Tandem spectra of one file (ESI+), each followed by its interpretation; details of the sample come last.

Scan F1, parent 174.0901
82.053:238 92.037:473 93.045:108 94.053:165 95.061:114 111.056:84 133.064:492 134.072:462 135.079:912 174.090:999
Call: Low-mass fragments fit 134.072 C7H8N3+, 95.061 C5H7N2+. Retention 406 s.

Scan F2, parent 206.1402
112.087:527[C5H10N3+ (C5H6N2 lost)] 115.964:537 122.072:491[C6H8N3+ (C4H8N2 lost)] 137.082:999[C6H9N4+ (C4H7N lost)] 161.082:614[C8H9N4+ (C2H7N lost)] 163.098:530[C8H11N4+ (C2H5N lost)] 164.093:736[C7H10N5+ (C3H6 lost)] 165.113:712[C8H13N4+ (C2H3N lost)] 179.093:525 206.140:741[C10H16N5+ precursor]
Call: Best ion formula, uncertain: C10H16N5+. Retention 414 s.

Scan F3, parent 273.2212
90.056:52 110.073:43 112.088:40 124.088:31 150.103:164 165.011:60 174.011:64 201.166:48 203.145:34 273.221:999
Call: Best ion formula, uncertain: C19H29O+. The call may need more than this one scan. Retention 409 s.

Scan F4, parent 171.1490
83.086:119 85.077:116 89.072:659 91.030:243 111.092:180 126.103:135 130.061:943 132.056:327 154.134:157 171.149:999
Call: Best ion formula, uncertain: C9H19N2O+. The call may need more than this one scan. Retention 410 s.

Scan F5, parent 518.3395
251.046:404[C12H12O4P+] 252.054:43 307.109:567[C16H20O4P+] 308.112:110 363.172:999[C20H28O4P+] 364.175:208 419.234:407[C24H36O4P+ (C6H13N lost)] 420.238:120 475.297:218[C28H44O4P+ (C2H5N lost)] 476.301:54
Call: Best ion formula, uncertain: C30H49NO4P+. Retention 398 s.

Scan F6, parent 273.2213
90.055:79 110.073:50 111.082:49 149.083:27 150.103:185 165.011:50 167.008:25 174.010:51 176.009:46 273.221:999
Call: Best ion formula, uncertain: C19H29O+. The call may need more than this one scan. Retention 403 s.

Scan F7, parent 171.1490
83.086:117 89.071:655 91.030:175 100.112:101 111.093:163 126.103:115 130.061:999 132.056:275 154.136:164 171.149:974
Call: Best ion formula, uncertain: C9H19N2O+. The call may need more than this one scan. Retention 399 s.

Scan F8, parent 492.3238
251.047:414[C12H12O4P+] 252.050:78 307.109:622[C16H20O4P+] 308.112:130 363.172:999[C20H28O4P+] 364.175:252 419.234:427[C24H36O4P+ (C4H11N lost)] 420.237:133 475.296:207 476.300:77
Call: [M+NH4]+ of C28H43O4P; best candidate, uncertain: bis(2,4-ditert-butylphenyl) hydrogen phosphate, CC(C)(C)c1ccc(OP(=O)(O)Oc2ccc(C(C)(C)C)cc2C(C)(C)C)c(C(C)(C)C)c1. Retention 409 s.
Structure candidates for C28H43O4P [M+NH4]+, most likely first: bis(2,4-ditert-butylphenyl) hydrogen phosphate, CC(C)(C)c1ccc(OP(=O)(O)Oc2ccc(C(C)(C)C)cc2C(C)(C)C)c(C(C)(C)C)c1 (0.63) | bis(2,6-ditert-butylphenyl) hydrogen phosphate, CC(C)(C)c1cccc(C(C)(C)C)c1OP(=O)(O)Oc1c(C(C)(C)C)cccc1C(C)(C)C (0.04) | bis(3,5-ditert-butylphenyl) hydrogen phosphate, CC(C)(C)c1cc(OP(=O)(O)Oc2cc(C(C)(C)C)cc(C(C)(C)C)c2)cc(C(C)(C)C)c1 (0.03) | not listed (0.30)

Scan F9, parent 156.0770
87.056:85[C3H7N2O+ (C3H3NO lost)] 97.076:108[C5H9N2+ (CHNO2 lost)] 98.097:85 110.072:999[C5H8N3+ (CH2O2 lost)] 111.076:67 111.092:86 112.088:72 114.103:119 138.103:70 139.123:51
Call: [M+H]+ of C6H9N3O2; best candidate, uncertain: histidine, NC(Cc1c[nH]cn1)C(=O)O. Retention 412 s.
Structure candidates for C6H9N3O2 [M+H]+, most likely first: histidine, NC(Cc1c[nH]cn1)C(=O)O (0.54) | not listed (0.46)

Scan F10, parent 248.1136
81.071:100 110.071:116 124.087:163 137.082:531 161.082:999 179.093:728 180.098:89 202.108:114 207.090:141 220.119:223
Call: Candidate ion formulas, none certain: C11H14N5O2+ (63% of fragment height). Precursor loses CO to 220.119, CH2O2 to 202.108. Low-mass fragments fit 137.082 C6H9N4+, 124.087 C6H10N3+, 110.071 C5H8N3+. Retention 402 s.

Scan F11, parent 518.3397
251.046:445 252.054:54 307.109:595[C16H20O4P+] 308.113:97 363.172:999[C20H28O4P+] 364.174:253 419.235:444[C24H36O4P+ (C6H13N lost)] 420.246:81 475.296:216 476.309:66
Call: Best ion formula, uncertain: C30H49NO4P+. Retention 404 s.

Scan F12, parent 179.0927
95.061:205[C5H7N2+ (C3H4N2O lost)] 97.076:110[C5H9N2+ (C3H2N2O lost)] 110.072:178[C5H8N3+ (C3H3NO lost)] 112.087:142[C5H10N3+ (C3HNO lost)] 136.087:198[C7H10N3+ (HNCO lost)] 137.082:999[C6H9N4+ (C2H2O lost)] 138.102:187 139.061:146[C5H7N4O+ (C3H4 lost)] 139.098:113 179.093:206[C8H11N4O+ precursor]
Call: C8H11N4O+; most likely C8H10N4O as [M+H]+. No structure assigned. Retention 405 s.

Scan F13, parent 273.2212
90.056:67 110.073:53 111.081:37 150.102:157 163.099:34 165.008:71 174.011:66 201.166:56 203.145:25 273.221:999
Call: Best ion formula, uncertain: C19H29O+. A better scan would help confirm this. Retention 397 s.

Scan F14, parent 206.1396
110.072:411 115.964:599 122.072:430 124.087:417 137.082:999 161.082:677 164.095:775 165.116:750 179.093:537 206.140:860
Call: Best ion formula, uncertain: C10H16N5+. Retention 402 s.

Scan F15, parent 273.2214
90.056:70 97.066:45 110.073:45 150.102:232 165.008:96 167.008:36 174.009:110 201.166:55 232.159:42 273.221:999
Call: Best ion formula, uncertain: C19H29O+. The call may need more than this one scan. Retention 414 s.

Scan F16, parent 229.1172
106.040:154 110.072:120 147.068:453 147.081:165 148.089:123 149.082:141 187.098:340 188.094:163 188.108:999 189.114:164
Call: Low-mass fragments fit 149.082 C7H9N4+, 110.072 C5H8N3+, 106.040 C5H4N3+. Retention 416 s.

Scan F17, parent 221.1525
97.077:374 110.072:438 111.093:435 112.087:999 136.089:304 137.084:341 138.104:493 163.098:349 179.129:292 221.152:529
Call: Low-mass fragments fit 163.098 C8H11N4+, 112.087 C5H10N3+, 110.072 C5H8N3+. Retention 413 s.

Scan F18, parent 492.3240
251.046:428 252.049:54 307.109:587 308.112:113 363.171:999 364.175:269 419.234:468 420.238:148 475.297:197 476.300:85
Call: Composition C28H47NO4P+; not identified further. Retention 403 s.

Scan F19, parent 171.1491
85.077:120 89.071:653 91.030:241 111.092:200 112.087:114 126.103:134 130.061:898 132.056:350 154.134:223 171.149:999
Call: Best ion formula, uncertain: C9H19N2O+. The call may need more than this one scan. Retention 416 s.

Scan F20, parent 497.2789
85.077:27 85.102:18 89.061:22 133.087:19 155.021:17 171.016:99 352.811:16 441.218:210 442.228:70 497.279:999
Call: Composition C28H43NaO4P+; not identified further. This ion alone may not settle the call. Retention 399 s.

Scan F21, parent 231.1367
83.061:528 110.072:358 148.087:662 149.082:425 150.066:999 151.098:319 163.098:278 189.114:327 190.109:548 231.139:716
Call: Low-mass fragments fit 163.098 C8H11N4+, 148.087 C8H10N3+, 110.072 C5H8N3+, 83.061 C4H7N2+. Retention 398 s.

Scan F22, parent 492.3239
251.046:422[C12H12O4P+] 252.050:59 307.109:586 308.112:113 363.172:999[C20H28O4P+] 364.175:257 419.234:473[C24H36O4P+ (C4H11N lost)] 420.237:154 475.297:198 476.300:77
Call: [M+NH4]+ of C28H43O4P; best candidate, uncertain: bis(2,4-ditert-butylphenyl) hydrogen phosphate, CC(C)(C)c1ccc(OP(=O)(O)Oc2ccc(C(C)(C)C)cc2C(C)(C)C)c(C(C)(C)C)c1. Retention 397 s.
Structure candidates for C28H43O4P [M+NH4]+, most likely first: bis(2,4-ditert-butylphenyl) hydrogen phosphate, CC(C)(C)c1ccc(OP(=O)(O)Oc2ccc(C(C)(C)C)cc2C(C)(C)C)c(C(C)(C)C)c1 (0.64) | bis(2,6-ditert-butylphenyl) hydrogen phosphate, CC(C)(C)c1cccc(C(C)(C)C)c1OP(=O)(O)Oc1c(C(C)(C)C)cccc1C(C)(C)C (0.04) | bis(3,5-ditert-butylphenyl) hydrogen phosphate, CC(C)(C)c1cc(OP(=O)(O)Oc2cc(C(C)(C)C)cc(C(C)(C)C)c2)cc(C(C)(C)C)c1 (0.03) | not listed (0.29)

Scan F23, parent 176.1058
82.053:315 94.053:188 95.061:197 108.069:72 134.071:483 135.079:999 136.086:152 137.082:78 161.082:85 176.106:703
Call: Low-mass fragments fit 137.082 C6H9N4+, 134.071 C7H8N3+. Retention 401 s.

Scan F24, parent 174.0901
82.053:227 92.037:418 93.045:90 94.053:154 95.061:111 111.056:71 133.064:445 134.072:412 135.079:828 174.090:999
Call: Low-mass fragments fit 134.072 C7H8N3+. Retention 414 s.

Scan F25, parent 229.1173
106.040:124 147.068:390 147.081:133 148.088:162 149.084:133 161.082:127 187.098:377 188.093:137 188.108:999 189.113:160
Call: Low-mass fragments fit 161.082 C8H9N4+, 106.040 C5H4N3+. Retention 407 s.

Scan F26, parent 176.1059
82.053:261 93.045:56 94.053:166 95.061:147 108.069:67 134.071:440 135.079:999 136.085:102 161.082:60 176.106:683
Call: Low-mass fragments fit 134.071 C7H8N3+. Retention 412 s.

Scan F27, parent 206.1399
112.087:419[C5H10N3+ (C5H6N2 lost)] 115.964:606 122.072:455[C6H8N3+ (C4H8N2 lost)] 137.082:999[C6H9N4+ (C4H7N lost)] 161.082:743[C8H9N4+ (C2H7N lost)] 163.097:481[C8H11N4+ (C2H5N lost)] 164.093:679[C7H10N5+ (C3H6 lost)] 165.113:716[C8H13N4+ (C2H3N lost)] 179.093:543 206.140:677[C10H16N5+ precursor]
Call: Best ion formula, uncertain: C10H16N5+. Retention 408 s.

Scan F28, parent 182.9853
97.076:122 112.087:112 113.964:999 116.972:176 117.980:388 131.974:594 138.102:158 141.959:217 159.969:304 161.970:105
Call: Likely inorganic or metal-containing ion. Retention 409 s.

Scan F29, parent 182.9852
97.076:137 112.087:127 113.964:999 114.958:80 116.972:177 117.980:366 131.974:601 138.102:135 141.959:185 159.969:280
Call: Likely inorganic or metal-containing ion. Retention 403 s.

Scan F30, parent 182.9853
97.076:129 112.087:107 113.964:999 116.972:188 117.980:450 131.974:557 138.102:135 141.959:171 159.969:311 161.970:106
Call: Likely inorganic or metal-containing ion. Retention 415 s.

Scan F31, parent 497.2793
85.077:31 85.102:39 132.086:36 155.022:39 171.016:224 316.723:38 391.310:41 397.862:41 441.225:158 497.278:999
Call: Composition C28H43NaO4P+; not identified further. This ion alone may not settle the call. Retention 406 s.

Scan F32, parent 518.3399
251.047:360[C12H12O4P+] 252.054:45 307.109:558[C16H20O4P+] 308.117:104[C16H21O4P+•] 363.129:75 363.171:999 364.175:229 419.234:539[C24H36O4P+ (C6H13N lost)] 420.247:104 475.297:222[C28H44O4P+ (C2H5N lost)]
Call: Best ion formula, uncertain: C30H49NO4P+. Retention 410 s.
Structure candidates for C30H45O4P [M+NH4]+, most likely first: C=COP(=O)(Oc1ccc(C(C)(C)C)cc1C(C)(C)C)Oc1ccc(C(C)(C)C)cc1C(C)(C)C (in silico) (0.18) | not listed (0.82)

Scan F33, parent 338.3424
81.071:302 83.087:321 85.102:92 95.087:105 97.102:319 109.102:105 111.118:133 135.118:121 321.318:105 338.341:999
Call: Best ion formula, uncertain: C22H44NO+. A better scan would help confirm this. Retention 408 s.

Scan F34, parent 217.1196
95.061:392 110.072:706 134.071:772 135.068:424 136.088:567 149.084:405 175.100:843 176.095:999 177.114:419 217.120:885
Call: Best ion formula, uncertain: C10H13N6+. The call may need more than this one scan. Retention 409 s.

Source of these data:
Source: Homo sapiens
Instrument: Q Exactive
Preparation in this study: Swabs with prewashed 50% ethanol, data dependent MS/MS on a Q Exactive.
Material: skin or object surface swab
Extract: 50% ethanol swab
Data set: MS Group 4 Person 4.1 through 4.4
